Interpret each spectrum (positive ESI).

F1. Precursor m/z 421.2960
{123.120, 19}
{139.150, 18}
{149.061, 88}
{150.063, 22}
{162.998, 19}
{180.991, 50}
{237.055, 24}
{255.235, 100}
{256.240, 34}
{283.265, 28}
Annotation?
Fragments with one fitting formula: 139.150 C10H19+. No confident formula. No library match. Observed at 8.3 min.

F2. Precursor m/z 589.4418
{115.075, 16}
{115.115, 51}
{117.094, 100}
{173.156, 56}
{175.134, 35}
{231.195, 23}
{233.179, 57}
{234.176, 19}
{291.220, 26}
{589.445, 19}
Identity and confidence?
Fragments with one fitting formula: 117.094 C6H13O2+. No confident formula. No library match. Observed at 8.7 min.

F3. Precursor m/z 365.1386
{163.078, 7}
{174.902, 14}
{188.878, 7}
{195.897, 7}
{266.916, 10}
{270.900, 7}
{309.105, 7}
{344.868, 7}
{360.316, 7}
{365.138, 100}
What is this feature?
Best ion formula, uncertain: C20H22NaO5+. This ion alone may not settle the call. Observed at 10.0 min.

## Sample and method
Organism or sample type: Homo sapiens
Mass spectrometer: maXis
Preparation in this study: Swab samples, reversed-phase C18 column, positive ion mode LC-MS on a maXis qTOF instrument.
Material: swab, ear
Method: C18 column, positive mode, maXis
Dataset: Surferbiome Morocco
